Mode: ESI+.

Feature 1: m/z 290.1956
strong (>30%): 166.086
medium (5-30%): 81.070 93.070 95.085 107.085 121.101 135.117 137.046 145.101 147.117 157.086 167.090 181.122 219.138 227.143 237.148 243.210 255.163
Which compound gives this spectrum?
Fragments: 219.138 C14H19O2+, 181.122 C11H17O2+, 157.086 C8H13O3+. Ion C14H28NO5+, likely [M+NH4]+ of C14H24O5; structure open. Some main peaks are unassigned, so the spectrum may be mixed. RT = 3.5 min

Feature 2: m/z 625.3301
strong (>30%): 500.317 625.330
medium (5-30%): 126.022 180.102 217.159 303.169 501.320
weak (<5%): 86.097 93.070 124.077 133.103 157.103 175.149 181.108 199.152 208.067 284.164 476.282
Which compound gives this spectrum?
Fragments with one fitting formula: 93.070 C7H9+, 86.097 C5H12N+. No confident formula. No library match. RT = 3.8 min

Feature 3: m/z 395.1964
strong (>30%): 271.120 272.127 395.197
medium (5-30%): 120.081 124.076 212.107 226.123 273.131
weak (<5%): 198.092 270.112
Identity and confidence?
Fragments: 272.127 C16H18NO3+, 270.112 C16H16NO3+, 226.123 C15H16NO+, 212.107 C14H14NO+, 124.076 C7H10NO+, 120.081 C8H10N+. Ion formula probably C23H27N2O4+. RT = 3.7 min

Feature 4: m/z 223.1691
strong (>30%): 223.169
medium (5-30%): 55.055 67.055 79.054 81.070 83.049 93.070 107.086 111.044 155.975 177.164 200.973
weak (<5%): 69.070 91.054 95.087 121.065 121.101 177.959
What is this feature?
Losses from the precursor: CH2O2 to 177.164. Fragment formulas: 177.164 C13H21+, 111.044 C6H7O2+, 107.086 C8H11+, 93.070 C7H9+, 83.049 C5H7O+, 79.054 C6H7+. Ion C14H23O2+, likely [M+H]+ of C14H22O2; structure open. RT = 3.6 min

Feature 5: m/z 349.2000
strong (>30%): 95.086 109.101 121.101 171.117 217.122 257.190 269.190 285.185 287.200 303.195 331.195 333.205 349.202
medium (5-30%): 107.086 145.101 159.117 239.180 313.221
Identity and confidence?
Losses from the precursor: CH2O2 to 303.195, CH2O2 + H2O to 285.185. Peaks explained: 303.195 C19H27O3+, 287.200 C19H27O2+, 285.185 C19H25O2+, 257.190 C18H25O+, 171.117 C13H15+, 109.101 C8H13+. Ion C20H29O5+, likely [M+H]+ of C20H28O5; structure open. RT = 3.8 min.
Chance of each structure for C20H28O5 [M+H]+: Gibberellin A53, C=C1CC23CC1(O)CCC2C1(C)CCCC(C)(C(=O)O)C1C3C(=O)O: 0.05 | Gibberellin A14, C=C1CC23CC1CCC2C1(C)CCC(O)C(C)(C(=O)O)C1C3C(=O)O: 0.04 | CC1(C(=O)O)CCCC2(C)C1CCC1(C)C3=C(CCC12)C(=O)OC3O: 0.04 | something else: 0.87

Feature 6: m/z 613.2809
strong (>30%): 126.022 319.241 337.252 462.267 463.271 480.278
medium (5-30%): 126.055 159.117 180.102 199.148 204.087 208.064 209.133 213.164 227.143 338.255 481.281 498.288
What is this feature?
Main product ions: 227.143 C16H19O+, 126.055 C6H8NO2+, 126.022 C2H8NO3S+. [M+NH4]+ of C26H45NO10S2; a weak lead is 3-Sulfocholyltaurine, CC(CCC(=O)NCCS(=O)(=O)O)C1CCC2C3C(O)CC4CC(OS(=O)(=O)O)CCC4(C)C3CC(O)C12C or something close to it. Likely class: Steroids and steroid derivatives. RT = 3.6 min.
Chance of each structure for C26H45NO10S2 [M+NH4]+: 3-Sulfocholyltaurine, CC(CCC(=O)NCCS(=O)(=O)O)C1CCC2C3C(O)CC4CC(OS(=O)(=O)O)CCC4(C)C3CC(O)C12C: 0.28 | CC(CCC(=O)NCCS(=O)(=O)O)C1CCC2C3C(OS(=O)(=O)O)CC4CC(O)CCC4(C)C3CC(O)C12C: 0.14 | CC(CCC(=O)NCCS(=O)(=O)O)C1CCC2C3C(O)CC4CC(O)CCC4(C)C3CC(OS(=O)(=O)O)C12C (in silico): 0.03 | something else: 0.55

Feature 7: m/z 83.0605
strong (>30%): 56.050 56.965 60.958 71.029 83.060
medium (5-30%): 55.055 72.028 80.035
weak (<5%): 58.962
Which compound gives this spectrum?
Losses from the precursor: HCN to 56.050. Ion formula C4H7N2+; adduct and structure open. This scan alone may not settle the call. RT = 3.5 min

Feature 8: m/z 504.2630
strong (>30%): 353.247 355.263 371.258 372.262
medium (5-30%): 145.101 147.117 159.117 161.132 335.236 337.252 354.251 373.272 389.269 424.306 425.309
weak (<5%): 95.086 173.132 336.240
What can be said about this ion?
Losses from the precursor: SO3 to 424.306. Ion formula C24H42NO8S+; adduct and structure open. This scan alone may not settle the call. RT = 3.7 min

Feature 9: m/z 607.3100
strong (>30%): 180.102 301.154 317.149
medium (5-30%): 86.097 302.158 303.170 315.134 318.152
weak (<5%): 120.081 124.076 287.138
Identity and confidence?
Fragments: 317.149 C17H21N2O4+, 301.154 C17H21N2O3+, 180.102 C10H14NO2+. Ion C33H43N4O7+, likely [M+H]+ of C33H42N4O7; structure open. Likely class: Tetrapyrroles and derivatives. RT = 3.5 min

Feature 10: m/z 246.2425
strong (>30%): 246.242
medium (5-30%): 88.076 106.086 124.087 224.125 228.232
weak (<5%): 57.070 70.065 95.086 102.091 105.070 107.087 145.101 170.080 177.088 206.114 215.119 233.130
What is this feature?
Losses from the precursor: H2O to 228.232. Fragment formulas: 228.232 C14H30NO+, 106.086 C4H12NO2+, 102.091 C5H12NO+, 88.076 C4H10NO+, 70.065 C4H8N+, 57.070 C4H9+. Ion formula C14H32NO2+; adduct and structure open. RT = 3.7 min

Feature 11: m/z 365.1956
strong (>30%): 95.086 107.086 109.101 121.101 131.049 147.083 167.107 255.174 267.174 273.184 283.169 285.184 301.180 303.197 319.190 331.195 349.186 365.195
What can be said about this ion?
Losses from the precursor: CH2O2 to 319.190, CH2O2 + H2O to 301.180. Main product ions: 319.190 C19H27O4+, 303.197 C19H27O3+, 301.180 C19H25O3+, 285.184 C19H25O2+, 167.107 C10H15O2+, 131.049 C9H7O+. Ion C20H29O6+, likely [M+H]+ of C20H28O6; structure open. RT = 3.7 min

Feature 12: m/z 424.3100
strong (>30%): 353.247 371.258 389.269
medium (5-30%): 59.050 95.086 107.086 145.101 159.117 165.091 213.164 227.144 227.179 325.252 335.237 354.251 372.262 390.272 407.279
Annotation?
[M+NH4]+ of C24H38O5; probably 3-alpha-7-beta-12-keto, CC(CCC(=O)O)C1CCC2C3C(O)CC4CC(O)CCC4(C)C3CC(=O)C12C or a near isomer. Likely class: Steroids and steroid derivatives. RT = 3.7 min.
Chance of each structure for C24H38O5 [M+NH4]+: 3-alpha-7-beta-12-keto, CC(CCC(=O)O)C1CCC2C3C(O)CC4CC(O)CCC4(C)C3CC(=O)C12C: 0.47 | CC(CCC(=O)O)C1CCC2C3C(=O)C(O)C4CC(O)CCC4(C)C3CCC12C: 0.05 | 3alpha,12beta-Dihydroxy-11-oxo-5beta-cholan-24-oic Acid, CC(CCC(=O)O)C1CCC2C3CCC4CC(O)CCC4(C)C3C(=O)C(O)C12C: 0.04 | CC(CCC(=O)O)C1CCC2C3OC(=O)CC4CC(O)CCC4(C)C3CCC12C: 0.03 | CC(CCC(=O)O)C1CC(=O)C2C3CCC4CC(O)CCC4(C)C3CC(O)C12C: 0.03 | something else: 0.38

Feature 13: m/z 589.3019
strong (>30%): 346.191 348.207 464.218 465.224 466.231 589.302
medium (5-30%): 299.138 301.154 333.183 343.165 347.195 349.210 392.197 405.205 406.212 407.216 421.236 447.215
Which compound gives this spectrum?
Fragments: 465.224 C28H33O6+, 348.207 C22H26N3O+. Ion C33H41N4O6+, likely [M+H]+ of C33H40N4O6; structure open. Likely class: Tetrapyrroles and derivatives. RT = 3.8 min.
Chance of each structure for C33H40N4O6 [M+H]+: CC=C1C(=CC2=NC(=Cc3[nH]c(CC4NC(=O)C(CC)=C4C)c(C)c3CCC(=O)O)C(CCC(=O)O)=C2C)NC(=O)C1C (in silico): 0.13 | something else: 0.87

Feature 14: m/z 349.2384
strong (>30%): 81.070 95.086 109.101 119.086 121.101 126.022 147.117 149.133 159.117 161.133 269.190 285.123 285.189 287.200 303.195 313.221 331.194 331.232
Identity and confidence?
Losses from the precursor: C2H6O to 303.195. Fragment formulas: 303.195 C19H27O3+, 161.133 C12H17+, 147.117 C11H15+, 81.070 C6H9+. Ion C21H33O4+, likely [M+H]+ of C21H32O4; structure open. RT = 3.6 min.
Chance of each structure for C21H32O4 [M+H]+: Alfadolone, CC12CC(=O)C3C(CCC4CC(O)CCC43C)C1CCC2C(=O)CO: 0.38 | CC(=O)C1(O)CCC2C3CCC4CC(O)CCC4(C)C3C(=O)CC21C: 0.10 | something else: 0.52

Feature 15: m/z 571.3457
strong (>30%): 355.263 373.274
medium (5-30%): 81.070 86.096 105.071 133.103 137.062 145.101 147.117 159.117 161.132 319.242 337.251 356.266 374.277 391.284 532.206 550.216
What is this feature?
Losses from the precursor: C6H12O6 to 391.284. Fragment formulas: 373.274 C24H37O3+, 161.132 C12H17+, 159.117 C12H15+, 147.117 C11H15+, 105.071 C8H9+, 81.070 C6H9+. Ion C30H51O10+, likely [M+H]+ of C30H50O10; structure open. Some main peaks are unassigned, so the spectrum may be mixed. RT = 3.6 min

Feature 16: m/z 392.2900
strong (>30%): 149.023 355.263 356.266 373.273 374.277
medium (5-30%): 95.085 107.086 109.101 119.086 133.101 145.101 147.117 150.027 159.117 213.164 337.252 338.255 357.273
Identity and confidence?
Ion formula probably C24H39O4+. Likely class: Steroids and steroid derivatives. The selected precursor is its M+1 isotope peak. RT = 3.7 min

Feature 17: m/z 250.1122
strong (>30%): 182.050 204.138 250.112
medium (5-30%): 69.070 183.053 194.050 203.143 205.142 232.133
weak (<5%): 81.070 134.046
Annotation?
Losses from the precursor: C4H8 to 194.050, C5H8 to 182.050. Assigned ions: 194.050 C7H8N5S+, 182.050 C6H8N5S+, 69.070 C5H9+. Tentatively N-(3-methylbut-2-enyl)-2-methylsulfanyl-7H-purin-6-amine, CSc1nc(NCC=C(C)C)c2[nH]cnc2n1 (C11H15N5S, [M+H]+). Likely class: Imidazopyrimidines. RT = 3.7 min.
Chance of each structure for C11H15N5S [M+H]+: N-(3-methylbut-2-enyl)-2-methylsulfanyl-7H-purin-6-amine, CSc1nc(NCC=C(C)C)c2[nH]cnc2n1: 0.67 | something else: 0.33

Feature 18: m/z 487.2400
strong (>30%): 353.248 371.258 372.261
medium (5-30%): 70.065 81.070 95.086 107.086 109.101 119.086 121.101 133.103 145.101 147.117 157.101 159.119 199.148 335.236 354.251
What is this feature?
Fragments with one fitting formula: 107.086 C8H11+, 95.086 C7H11+, 70.065 C4H8N+. No confident formula. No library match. RT = 3.7 min

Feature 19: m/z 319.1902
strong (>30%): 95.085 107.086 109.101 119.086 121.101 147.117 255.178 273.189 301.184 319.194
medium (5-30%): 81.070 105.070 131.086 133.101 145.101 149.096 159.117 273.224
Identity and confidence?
Fragments with one fitting formula: 119.086 C9H11+, 109.101 C8H13+, 95.085 C7H11+. No confident formula. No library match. RT = 3.6 min

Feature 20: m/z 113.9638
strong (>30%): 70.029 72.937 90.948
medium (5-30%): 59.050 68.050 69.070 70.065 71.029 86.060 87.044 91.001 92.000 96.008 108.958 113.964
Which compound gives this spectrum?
Probably not a sample metabolite as such: iron adduct ion, FeC2H4NO+. RT = 3.7 min

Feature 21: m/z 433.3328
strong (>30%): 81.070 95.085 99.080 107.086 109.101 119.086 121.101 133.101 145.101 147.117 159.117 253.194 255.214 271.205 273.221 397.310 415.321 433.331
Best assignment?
Losses from the precursor: H2O to 415.321, 2 H2O to 397.310. Fragments with one fitting formula: 145.101 C11H13+, 107.086 C8H11+, 81.070 C6H9+. No confident formula. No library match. RT = 3.6 min

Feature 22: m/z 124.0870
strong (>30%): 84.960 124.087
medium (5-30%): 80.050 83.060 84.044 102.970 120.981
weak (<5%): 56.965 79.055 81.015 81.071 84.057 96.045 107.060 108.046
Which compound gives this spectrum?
Ion formula probably C6H10N3+. RT = 3.6 min

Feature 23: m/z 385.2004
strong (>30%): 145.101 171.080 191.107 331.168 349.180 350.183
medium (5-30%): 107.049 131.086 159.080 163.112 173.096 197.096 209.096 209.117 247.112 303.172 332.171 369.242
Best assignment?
Losses from the precursor: 2 H2O to 349.180, 3 H2O to 331.168. Fragment formulas: 349.180 C23H25O3+, 171.080 C12H11O+. Ion formula probably C23H29O5+. RT = 3.7 min

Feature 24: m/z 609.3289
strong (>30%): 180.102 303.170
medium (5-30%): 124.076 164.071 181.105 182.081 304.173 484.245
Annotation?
Fragments: 303.170 C17H23N2O3+, 182.081 C9H12NO3+, 180.102 C10H14NO2+, 164.071 C9H10NO2+, 124.076 C7H10NO+. Ion C33H45N4O7+, likely [M+H]+ of C33H44N4O7; structure open. Likely class: Tetrapyrroles and derivatives. RT = 3.7 min.
Chance of each structure for C33H44N4O7 [M+H]+: CCC1=C(C)C(Cc2[nH]c(Cc3[nH]c(CC4NC(=O)C(C)=C4CCO)c(C)c3CCC(=O)O)c(CCC(=O)O)c2C)NC1=O: 0.30 | CC=C1C(=O)NC(Cc2[nH]c(Cc3[nH]c(=CC4NC(=O)C(C)C4CC)c(=CO)c3CCC(=O)O)c(CCC(=O)O)c2C)C1C: 0.04 | CCC1C(=O)NC(Cc2[nH]c(Cc3[nH]c(C=C4NC(=O)C(C)C4CC)c(C)c3CCC(=O)O)c(CCC(=O)O)c2C)C1=CO: 0.04 | something else: 0.62

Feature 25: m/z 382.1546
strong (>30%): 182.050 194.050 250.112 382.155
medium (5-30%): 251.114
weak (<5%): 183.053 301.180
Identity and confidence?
Losses from the precursor: C5H8O4 to 250.112. Likely CSc1nc(NCC=C(C)C)c2ncn(C3OC(CO)C(O)C3O)c2n1 (C16H23N5O4S, [M+H]+). Likely class: Purine nucleosides. RT = 3.7 min.
Chance of each structure for C16H23N5O4S [M+H]+: CSc1nc(NCC=C(C)C)c2ncn(C3OC(CO)C(O)C3O)c2n1: 0.74 | something else: 0.26

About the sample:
Species: Mus musculus
Acquired on: Q Exactive
Study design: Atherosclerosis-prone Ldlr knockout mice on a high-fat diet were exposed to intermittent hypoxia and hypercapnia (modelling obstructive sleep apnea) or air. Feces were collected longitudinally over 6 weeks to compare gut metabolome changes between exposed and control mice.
Health: obstructive sleep apnea model
Material: feces
Medium: high-fat diet
Method: RPLC positive mode Q Exactive
Treatment: intermittent hypoxia and hypercapnia
Time: age 14 weeks
Genotype: Ldlr knockout
Study: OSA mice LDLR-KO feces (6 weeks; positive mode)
